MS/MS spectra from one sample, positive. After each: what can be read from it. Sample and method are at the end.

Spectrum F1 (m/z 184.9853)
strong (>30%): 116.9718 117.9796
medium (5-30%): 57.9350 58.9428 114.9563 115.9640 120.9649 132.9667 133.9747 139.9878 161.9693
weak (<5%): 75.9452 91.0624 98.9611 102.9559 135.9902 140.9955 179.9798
Reads as inorganic or metal-containing ion. Confidence 0.80. It comes off at 375 s.

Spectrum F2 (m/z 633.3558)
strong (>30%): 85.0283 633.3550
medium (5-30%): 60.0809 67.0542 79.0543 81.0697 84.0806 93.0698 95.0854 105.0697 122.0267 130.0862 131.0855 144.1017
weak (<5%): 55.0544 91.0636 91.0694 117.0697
By mass alone: 144.1017 C7H14NO2+, 85.0283 C4H5O2+, 79.0543 C6H7+, 67.0542 C5H7+, 60.0809 C3H10N+. Possible markers: 85.0283 (the acylcarnitine marker). Tentative formulas, best first: C34H53N2O7S+ (93% of fragment height). It comes off at 387 s.

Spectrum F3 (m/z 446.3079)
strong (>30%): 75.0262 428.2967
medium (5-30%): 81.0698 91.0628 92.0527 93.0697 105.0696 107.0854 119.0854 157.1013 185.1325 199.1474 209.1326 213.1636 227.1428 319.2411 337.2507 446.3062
Neutral losses: H2O to 428.2967. Main product ions: 428.2967 C27H42NOS+, 209.1326 C16H17+, 92.0527 C3H10NS+, 75.0262 C3H7S+. Best ion formula, uncertain: C27H44NO2S+. Confidence 0.82. It comes off at 379 s.

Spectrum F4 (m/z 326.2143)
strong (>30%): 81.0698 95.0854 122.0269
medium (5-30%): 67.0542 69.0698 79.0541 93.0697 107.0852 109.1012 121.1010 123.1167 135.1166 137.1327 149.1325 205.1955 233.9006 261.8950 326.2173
Tentatively S-farnesylcysteine, CC(C)=CCCC(C)=CCCC(C)=CCSCC(N)C(=O)O (C18H31NO2S, [M+H]+). Likely class: Prenol lipids. Confidence 0.70. It comes off at 383 s.
Structure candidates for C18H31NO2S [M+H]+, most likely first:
S-farnesylcysteine, CC(C)=CCCC(C)=CCCC(C)=CCSCC(N)C(=O)O, p=0.70
CC(C)=CCCC(C)=CCCC(C)=CCNC(CS)C(=O)O, p=0.08
something else, p=0.22

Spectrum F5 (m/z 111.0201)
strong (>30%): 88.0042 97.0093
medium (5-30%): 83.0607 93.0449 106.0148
Unknown. It comes off at 390 s.

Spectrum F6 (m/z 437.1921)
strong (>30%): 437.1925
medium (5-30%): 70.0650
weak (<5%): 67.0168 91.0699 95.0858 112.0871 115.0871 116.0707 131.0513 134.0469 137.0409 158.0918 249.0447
By mass alone: 158.0918 C6H12N3O2+, 116.0707 C5H10NO2+, 115.0871 C5H11N2O+, 112.0871 C5H10N3+, 70.0650 C4H8N+. Possible markers: 70.0650 (proline immonium). Tentative formulas, best first: C22H25N6O4+ (71% of fragment height). It comes off at 398 s.

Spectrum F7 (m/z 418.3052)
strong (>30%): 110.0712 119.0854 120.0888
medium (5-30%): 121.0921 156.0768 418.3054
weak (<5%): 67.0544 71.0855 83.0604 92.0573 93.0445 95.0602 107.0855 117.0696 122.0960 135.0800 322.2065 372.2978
Fragment formulas: 156.0768 C6H10N3O2+, 119.0854 C9H11+, 110.0712 C5H8N3+, 83.0604 C4H7N2+. Tentatively the lipid FA 18:2 amide of histidine (C24H39N3O3, [M+H]+). Confidence 0.51. It comes off at 399 s.

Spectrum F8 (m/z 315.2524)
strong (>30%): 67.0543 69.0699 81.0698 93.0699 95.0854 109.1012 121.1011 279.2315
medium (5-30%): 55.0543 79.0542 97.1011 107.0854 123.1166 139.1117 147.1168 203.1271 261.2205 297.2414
Neutral losses: H2O to 297.2414, 2 H2O to 279.2315, 3 H2O to 261.2205. Fragment formulas: 279.2315 C18H31O2+, 121.1011 C9H13+, 109.1012 C8H13+, 95.0854 C7H11+, 81.0698 C6H9+, 67.0543 C5H7+. Tentatively the lipid FA 18:1;O2 (C18H34O4, [M+H]+). Confidence 0.55. It comes off at 382 s.

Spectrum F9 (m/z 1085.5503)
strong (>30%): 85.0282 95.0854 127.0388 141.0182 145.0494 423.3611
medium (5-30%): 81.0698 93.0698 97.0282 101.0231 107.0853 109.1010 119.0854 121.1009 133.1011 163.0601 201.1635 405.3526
Assigned ions: 423.3611 C30H47O+, 145.0494 C6H9O4+, 127.0388 C6H7O3+. Ion C54H85O22+, likely [M+H]+ of C54H84O22; structure open. Confidence 0.71. It comes off at 375 s.
Structure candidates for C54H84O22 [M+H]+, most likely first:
CC1=C(O)C(=O)CC(OC2CC(C)(C)CC3C4=CCC5C6(C)CCC(OC7OC(C(=O)O)C(O)C(O)C7OC7OC(CO)C(O)C(O)C7OC7OC(CO)C(O)C(O)C7O)C(C)(CO)C6CCC5(C)C4(C)CCC23C)O1, p=0.23
CC1=C(O)C(=O)CC(OC23CCC(C)(C)CC2C2=CCC4C5(C)CCC(OC6OC(C(=O)O)C(O)C(O)C6OC6OC(CO)C(O)C(O)C6OC6OC(CO)C(O)C(O)C6O)C(C)(CO)C5CCC4(C)C2(C)CC3C)O1, p=0.03
something else, p=0.74

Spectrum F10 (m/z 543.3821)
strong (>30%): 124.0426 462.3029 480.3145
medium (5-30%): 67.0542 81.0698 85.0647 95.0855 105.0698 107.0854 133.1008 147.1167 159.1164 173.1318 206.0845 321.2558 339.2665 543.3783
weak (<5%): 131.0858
Best ion formula, uncertain: C29H55N2O5S+. The call may need more than this one scan. Confidence 0.55. It comes off at 379 s.

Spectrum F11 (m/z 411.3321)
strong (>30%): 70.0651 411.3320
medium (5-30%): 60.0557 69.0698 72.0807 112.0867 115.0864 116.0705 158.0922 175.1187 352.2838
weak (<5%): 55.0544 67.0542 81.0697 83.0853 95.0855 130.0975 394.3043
Tentatively the lipid FA 16:1 amide of arginine (C22H42N4O3, [M+H]+). Confidence 0.79. It comes off at 390 s.

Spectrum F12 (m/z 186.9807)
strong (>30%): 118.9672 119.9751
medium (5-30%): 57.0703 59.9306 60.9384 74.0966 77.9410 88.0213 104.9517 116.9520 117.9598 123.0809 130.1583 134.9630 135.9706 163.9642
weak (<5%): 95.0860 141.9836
Reads as inorganic or metal-containing ion. Confidence 0.80. It comes off at 377 s.

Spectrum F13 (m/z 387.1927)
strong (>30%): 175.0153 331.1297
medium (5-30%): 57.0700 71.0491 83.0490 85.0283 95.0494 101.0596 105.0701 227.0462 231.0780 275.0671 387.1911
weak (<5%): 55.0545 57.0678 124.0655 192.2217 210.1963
Neutral losses: C4H8 to 331.1297. Fragment formulas: 331.1297 C17H19N2O5+, 105.0701 C8H9+, 57.0700 C4H9+. Best ion formula, uncertain: C21H27N2O5+. Confidence 0.75. It comes off at 398 s.

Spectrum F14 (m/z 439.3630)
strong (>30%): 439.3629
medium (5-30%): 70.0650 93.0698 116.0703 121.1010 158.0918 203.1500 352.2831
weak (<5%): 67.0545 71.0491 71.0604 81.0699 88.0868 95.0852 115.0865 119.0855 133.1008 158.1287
Likely the lipid FA 18:1 amide of arginine (C24H46N4O3, [M+H]+). Confidence 0.74. It comes off at 397 s.

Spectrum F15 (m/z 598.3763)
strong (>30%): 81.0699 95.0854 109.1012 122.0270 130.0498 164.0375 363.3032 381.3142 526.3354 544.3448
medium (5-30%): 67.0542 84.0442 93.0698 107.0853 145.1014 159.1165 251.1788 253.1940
Neutral losses: 3 H2O to 544.3448. Fragment formulas: 544.3448 C32H50NO4S+, 526.3354 C32H48NO3S+, 381.3142 C27H41O+, 164.0375 C5H10NO3S+, 130.0498 C5H8NO3+, 122.0270 C3H8NO2S+. Best ion formula, uncertain: C32H56NO7S+. Confidence 0.69. It comes off at 382 s.

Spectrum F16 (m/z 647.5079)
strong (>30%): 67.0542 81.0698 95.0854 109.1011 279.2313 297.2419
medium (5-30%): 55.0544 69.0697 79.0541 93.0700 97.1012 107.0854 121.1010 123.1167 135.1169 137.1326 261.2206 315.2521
Best ion formula, uncertain: C36H71O9+. Another ion of the same compound would help confirm this. Confidence 0.79. It comes off at 396 s.

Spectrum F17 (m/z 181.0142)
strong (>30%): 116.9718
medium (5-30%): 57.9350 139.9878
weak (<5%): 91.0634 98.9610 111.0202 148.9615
Reads as inorganic or metal-containing ion. Confidence 0.80. It comes off at 388 s.

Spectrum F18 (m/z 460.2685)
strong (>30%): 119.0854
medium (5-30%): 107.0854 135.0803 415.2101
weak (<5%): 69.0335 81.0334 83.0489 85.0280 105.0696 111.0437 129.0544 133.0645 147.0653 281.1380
Best ion formula, uncertain: C26H38NO6+. A better scan would help confirm this. Confidence 0.68. It comes off at 397 s.

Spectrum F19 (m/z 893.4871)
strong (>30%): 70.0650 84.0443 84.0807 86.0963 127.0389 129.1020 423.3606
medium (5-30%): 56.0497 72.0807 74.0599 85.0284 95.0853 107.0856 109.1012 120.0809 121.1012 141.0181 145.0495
By mass alone: 129.1020 C6H13N2O+, 86.0963 C5H12N+, 84.0807 C5H10N+, 84.0443 C4H6NO+, 70.0650 C4H8N+. Possible markers: 86.0963 (leucine or isoleucine immonium), 84.0807 (lysine or pipecolate immonium), 84.0443 (glutamate or glutamine fragment). It comes off at 392 s.

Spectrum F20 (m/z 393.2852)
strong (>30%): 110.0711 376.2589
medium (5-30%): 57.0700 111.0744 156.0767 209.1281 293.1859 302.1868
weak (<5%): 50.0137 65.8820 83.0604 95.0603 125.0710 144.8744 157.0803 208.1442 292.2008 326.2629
Neutral losses: NH3 to 376.2589. The ion is C21H37N4O3+. A better scan would help confirm this. Confidence 0.94. It comes off at 388 s.

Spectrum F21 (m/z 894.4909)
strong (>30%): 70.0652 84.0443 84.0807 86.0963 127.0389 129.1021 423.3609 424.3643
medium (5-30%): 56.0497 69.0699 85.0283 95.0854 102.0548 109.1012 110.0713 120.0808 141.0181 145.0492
By mass alone: 129.1021 C6H13N2O+, 86.0963 C5H12N+, 84.0807 C5H10N+, 84.0443 C4H6NO+, 70.0652 C4H8N+. Possible markers: 86.0963 (leucine or isoleucine immonium), 84.0807 (lysine or pipecolate immonium), 84.0443 (glutamate or glutamine fragment). It comes off at 393 s.

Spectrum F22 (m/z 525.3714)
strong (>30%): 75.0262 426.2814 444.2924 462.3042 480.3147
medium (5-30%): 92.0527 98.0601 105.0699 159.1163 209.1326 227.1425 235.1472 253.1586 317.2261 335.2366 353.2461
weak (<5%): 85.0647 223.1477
Neutral losses: C2H7N to 480.3147. Assigned ions: 480.3147 C27H46NO4S+, 75.0262 C3H7S+. Best ion formula, uncertain: C29H53N2O4S+. Confidence 0.65. It comes off at 376 s.

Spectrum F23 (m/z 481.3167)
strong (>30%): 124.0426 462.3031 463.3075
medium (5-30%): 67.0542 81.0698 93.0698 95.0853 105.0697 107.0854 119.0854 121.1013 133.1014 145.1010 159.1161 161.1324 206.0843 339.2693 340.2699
Neutral losses: H2O to 463.3075. Ion C27H46NO4S+, likely [M+H-H2O]+ of C27H47NO5S; structure open. The selected precursor is its M+1 isotope peak. Confidence 0.75. It comes off at 380 s.

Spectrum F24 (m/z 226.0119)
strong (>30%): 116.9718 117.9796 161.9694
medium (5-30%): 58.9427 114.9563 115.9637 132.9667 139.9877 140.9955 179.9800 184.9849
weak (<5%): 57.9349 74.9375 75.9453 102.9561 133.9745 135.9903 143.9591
Reads as inorganic or metal-containing ion. Confidence 0.80. It comes off at 397 s.

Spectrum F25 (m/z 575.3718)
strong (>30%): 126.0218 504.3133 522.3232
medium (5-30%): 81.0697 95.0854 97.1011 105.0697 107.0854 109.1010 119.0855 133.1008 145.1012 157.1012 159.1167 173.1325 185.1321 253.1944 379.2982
Assigned ions: 522.3232 C29H48NO5S+, 504.3133 C29H46NO4S+. Tentatively CC(CCCC(C)C1CCC2C3C(O)CC4CC(O)CCC4(C)C3CC(O)C12C)C(=O)NCCS(=O)(=O)O or a related isomer (C29H51NO7S, [M+NH4]+). Likely class: Steroids and steroid derivatives. Confidence 0.53. It comes off at 392 s.
Structure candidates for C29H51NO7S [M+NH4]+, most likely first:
CC(CCCC(C)C1CCC2C3C(O)CC4CC(O)CCC4(C)C3CC(O)C12C)C(=O)NCCS(=O)(=O)O, p=0.27
CC(CCCC(C)C1CCC2C3C(O)CC4CC(O)CC(O)C4(C)C3CCC12C)C(=O)NCCS(=O)(=O)O, p=0.03
something else, p=0.70

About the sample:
Sample origin: Mus musculus
Mass spectrometer: Q Exactive
Extract: 70% methanol
Material: ileum
Title: BAAT knockout mouse metabolome
MassIVE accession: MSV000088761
